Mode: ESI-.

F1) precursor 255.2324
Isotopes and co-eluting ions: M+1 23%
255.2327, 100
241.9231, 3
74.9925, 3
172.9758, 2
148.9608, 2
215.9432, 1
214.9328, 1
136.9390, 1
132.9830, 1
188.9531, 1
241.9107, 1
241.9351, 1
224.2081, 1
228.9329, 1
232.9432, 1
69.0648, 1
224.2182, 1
Best ion formula, uncertain: C16H31O2-. tR 16.7 min. Energy setting: 35.

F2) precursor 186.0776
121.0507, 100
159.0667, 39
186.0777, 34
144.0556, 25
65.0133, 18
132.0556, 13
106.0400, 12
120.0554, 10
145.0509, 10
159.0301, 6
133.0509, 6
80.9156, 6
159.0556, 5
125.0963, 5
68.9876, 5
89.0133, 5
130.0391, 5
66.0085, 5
Ion formula C9H8N5-; adduct and structure open. A better scan would help confirm this. tR 16.8 min. Energy setting: 35.

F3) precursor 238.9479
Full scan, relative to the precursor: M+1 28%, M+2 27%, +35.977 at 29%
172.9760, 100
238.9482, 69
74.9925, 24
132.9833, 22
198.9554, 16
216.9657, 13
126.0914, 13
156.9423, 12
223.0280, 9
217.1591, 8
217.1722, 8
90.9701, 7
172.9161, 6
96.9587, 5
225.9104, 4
Reads as inorganic or metal-containing ion. tR 16.8 min. Energy setting: 35.

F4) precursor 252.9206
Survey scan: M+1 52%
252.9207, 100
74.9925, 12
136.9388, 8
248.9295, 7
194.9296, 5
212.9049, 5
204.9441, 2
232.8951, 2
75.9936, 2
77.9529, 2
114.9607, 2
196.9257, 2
Reads as inorganic or metal-containing ion. tR 16.8 min. Energy setting: 35.

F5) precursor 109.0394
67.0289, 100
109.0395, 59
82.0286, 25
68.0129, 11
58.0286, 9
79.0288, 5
Losses from the precursor: HCN to 82.0286, C2H2O to 67.0289. tR 16.8 min. Energy setting: 35.

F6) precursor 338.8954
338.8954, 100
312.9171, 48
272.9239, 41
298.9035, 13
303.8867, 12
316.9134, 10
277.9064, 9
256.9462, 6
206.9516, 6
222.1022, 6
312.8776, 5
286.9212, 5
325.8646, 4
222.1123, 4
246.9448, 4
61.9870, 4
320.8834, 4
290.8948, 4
Reads as inorganic or metal-containing ion. tR 16.8 min. Energy setting: 35.

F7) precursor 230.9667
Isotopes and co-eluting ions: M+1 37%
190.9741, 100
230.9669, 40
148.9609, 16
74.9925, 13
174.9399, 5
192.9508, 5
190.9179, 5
Reads as inorganic or metal-containing ion. tR 16.9 min. Energy setting: 35.

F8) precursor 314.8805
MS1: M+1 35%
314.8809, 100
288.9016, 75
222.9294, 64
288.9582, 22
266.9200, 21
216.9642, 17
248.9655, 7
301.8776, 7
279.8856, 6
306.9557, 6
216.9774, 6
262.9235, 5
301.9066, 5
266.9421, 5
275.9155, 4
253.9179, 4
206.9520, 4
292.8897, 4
Reads as inorganic or metal-containing ion. tR 17.0 min. Energy setting: 35.

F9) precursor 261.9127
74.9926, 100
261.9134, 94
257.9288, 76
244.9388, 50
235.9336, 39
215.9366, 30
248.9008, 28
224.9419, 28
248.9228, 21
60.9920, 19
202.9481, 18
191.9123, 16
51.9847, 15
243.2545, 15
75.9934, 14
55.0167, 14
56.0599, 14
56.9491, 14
Reads as inorganic or metal-containing ion. tR 17.0 min. Energy setting: 35.

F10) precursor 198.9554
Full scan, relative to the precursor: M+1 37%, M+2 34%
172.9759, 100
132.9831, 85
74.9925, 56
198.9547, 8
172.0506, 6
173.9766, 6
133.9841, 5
Reads as inorganic or metal-containing ion. tR 17.0 min. Energy setting: 35.

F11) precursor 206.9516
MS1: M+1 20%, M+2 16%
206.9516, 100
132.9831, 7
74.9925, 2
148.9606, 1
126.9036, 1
Reads as inorganic or metal-containing ion. A better scan would help confirm this. tR 17.0 min. Energy setting: 35.

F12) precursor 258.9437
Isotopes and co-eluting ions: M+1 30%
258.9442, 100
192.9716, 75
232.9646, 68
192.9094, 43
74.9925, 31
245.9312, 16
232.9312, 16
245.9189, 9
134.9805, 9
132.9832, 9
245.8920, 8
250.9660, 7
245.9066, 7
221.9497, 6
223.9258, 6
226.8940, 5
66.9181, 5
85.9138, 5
Reads as inorganic or metal-containing ion. tR 17.0 min. Energy setting: 35.

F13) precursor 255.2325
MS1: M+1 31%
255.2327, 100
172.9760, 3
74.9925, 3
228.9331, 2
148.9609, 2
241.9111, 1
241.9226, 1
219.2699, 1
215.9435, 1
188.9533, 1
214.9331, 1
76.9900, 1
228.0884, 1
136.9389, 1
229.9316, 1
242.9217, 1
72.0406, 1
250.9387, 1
Best ion formula, uncertain: C16H31O2-. tR 17.0 min. Energy setting: 35.

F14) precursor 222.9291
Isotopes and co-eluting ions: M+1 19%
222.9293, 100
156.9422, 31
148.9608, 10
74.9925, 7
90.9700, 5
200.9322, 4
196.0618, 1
Reads as inorganic or metal-containing ion. tR 17.1 min. Energy setting: 35.

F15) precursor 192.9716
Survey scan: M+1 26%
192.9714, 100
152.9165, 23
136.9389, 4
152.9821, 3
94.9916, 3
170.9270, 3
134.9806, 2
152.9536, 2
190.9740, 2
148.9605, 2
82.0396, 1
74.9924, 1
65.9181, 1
Reads as inorganic or metal-containing ion. tR 17.1 min. Energy setting: 35.

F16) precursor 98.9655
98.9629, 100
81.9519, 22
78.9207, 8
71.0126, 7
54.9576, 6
Reads as inorganic or metal-containing ion. tR 17.1 min. Energy setting: 35.

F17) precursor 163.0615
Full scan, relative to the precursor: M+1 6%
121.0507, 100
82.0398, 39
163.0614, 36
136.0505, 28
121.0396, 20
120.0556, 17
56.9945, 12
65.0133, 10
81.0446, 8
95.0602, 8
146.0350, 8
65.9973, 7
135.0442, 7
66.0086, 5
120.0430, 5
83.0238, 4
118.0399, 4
Losses from the precursor: HCN to 136.0505, C2H2O to 121.0507, HNCO to 120.0556. tR 17.2 min. Energy setting: 35.

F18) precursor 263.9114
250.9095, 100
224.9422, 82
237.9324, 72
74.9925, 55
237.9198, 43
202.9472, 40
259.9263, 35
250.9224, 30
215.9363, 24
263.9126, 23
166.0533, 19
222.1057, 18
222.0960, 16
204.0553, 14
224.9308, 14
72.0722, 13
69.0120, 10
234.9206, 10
Reads as inorganic or metal-containing ion. tR 17.2 min. Energy setting: 35.

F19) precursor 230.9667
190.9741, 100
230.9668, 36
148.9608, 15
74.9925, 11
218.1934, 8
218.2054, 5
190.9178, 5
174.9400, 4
Reads as inorganic or metal-containing ion. tR 17.2 min. Energy setting: 35.

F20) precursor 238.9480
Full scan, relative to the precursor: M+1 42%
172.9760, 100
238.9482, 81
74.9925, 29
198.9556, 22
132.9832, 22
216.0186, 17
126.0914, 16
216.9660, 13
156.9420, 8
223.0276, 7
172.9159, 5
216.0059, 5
Reads as inorganic or metal-containing ion. tR 17.2 min. Energy setting: 35.

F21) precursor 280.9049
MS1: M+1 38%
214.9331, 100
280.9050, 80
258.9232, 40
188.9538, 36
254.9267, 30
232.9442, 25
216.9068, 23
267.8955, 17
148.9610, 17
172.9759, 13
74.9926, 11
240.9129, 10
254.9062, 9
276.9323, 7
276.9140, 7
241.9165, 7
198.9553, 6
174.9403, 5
Reads as inorganic or metal-containing ion. tR 17.3 min. Energy setting: 35.

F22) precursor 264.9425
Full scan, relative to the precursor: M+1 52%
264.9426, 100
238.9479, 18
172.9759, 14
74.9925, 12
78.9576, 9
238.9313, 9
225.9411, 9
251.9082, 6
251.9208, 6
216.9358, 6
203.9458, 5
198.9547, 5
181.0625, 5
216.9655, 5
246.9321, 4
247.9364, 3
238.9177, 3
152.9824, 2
Reads as inorganic or metal-containing ion. tR 17.3 min. Energy setting: 35.

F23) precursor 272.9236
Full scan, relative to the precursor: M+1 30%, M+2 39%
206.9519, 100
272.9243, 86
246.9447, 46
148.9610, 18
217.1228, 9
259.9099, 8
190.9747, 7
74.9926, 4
Reads as inorganic or metal-containing ion. tR 17.3 min. Energy setting: 35.

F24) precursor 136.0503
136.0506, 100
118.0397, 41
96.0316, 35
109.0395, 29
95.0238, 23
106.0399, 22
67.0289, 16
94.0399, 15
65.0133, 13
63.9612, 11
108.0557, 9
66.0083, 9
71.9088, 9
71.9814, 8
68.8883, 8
Losses from the precursor: H2O to 118.0397, HCN to 109.0395, CH2O to 106.0399, C2H2O to 94.0399. tR 17.3 min. Energy setting: 35.

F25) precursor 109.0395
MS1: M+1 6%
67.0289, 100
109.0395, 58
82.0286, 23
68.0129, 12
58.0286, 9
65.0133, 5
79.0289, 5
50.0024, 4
Losses from the precursor: HCN to 82.0286, C2H2O to 67.0289. tR 17.4 min. Energy setting: 35.

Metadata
Instrument: Q Exactive
Preparation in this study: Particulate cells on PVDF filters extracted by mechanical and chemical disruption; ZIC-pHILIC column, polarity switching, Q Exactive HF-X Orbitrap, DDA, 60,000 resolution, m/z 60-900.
Time: 6 hours
Latitude and longitude as deposited: 48.15 N, 123.01 W
Setting: Puget Sound seawater, 8 m depth, summer
Method: HILIC negative mode DDA
Dose: 90 nM
Treatment: 13C7,15N-labelled homarine
Material: marine particulate matter on filter
Study: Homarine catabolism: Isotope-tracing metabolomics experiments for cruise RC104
